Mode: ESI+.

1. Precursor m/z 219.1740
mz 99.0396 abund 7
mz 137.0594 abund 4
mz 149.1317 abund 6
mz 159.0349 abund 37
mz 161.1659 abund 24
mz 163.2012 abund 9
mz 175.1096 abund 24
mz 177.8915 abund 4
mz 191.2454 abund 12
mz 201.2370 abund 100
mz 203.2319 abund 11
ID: Best ion formula, uncertain: C15H23O+. This scan alone may not settle the call. Some main peaks are unassigned, so the spectrum may be mixed. Eluted at 566 s.

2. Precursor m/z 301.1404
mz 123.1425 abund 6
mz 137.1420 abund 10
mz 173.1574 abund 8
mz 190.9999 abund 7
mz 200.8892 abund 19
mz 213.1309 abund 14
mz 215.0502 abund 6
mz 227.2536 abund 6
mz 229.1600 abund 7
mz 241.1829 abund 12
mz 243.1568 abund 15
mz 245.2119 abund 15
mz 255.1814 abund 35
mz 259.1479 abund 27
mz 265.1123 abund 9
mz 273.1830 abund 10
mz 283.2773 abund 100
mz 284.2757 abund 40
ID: Best ion formula, uncertain: C16H22NaO4+. This scan alone may not settle the call. Some main peaks are unassigned, so the spectrum may be mixed. Eluted at 570 s.

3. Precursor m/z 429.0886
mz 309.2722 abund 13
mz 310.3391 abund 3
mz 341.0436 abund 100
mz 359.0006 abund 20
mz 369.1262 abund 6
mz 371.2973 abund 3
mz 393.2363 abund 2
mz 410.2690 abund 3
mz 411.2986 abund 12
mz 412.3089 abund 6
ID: Likely siloxane background ion. This scan alone may not settle the call. Estimated probability 0.93. Eluted at 579 s.

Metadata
Species: Homo sapiens
MS platform: LTQ Orbitrap Velos
Run details: time: 72 h; material: hepatocarcinoma cell line cells; extract: chloroform/methanol lipid phase (MPLEx); treatment: mock infection (no virus); method: lipidomics LC-MS/MS positive mode, LTQ Orbitrap Velos
Data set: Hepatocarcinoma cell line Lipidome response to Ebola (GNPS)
Tags: omics, lipidomics, Ebola
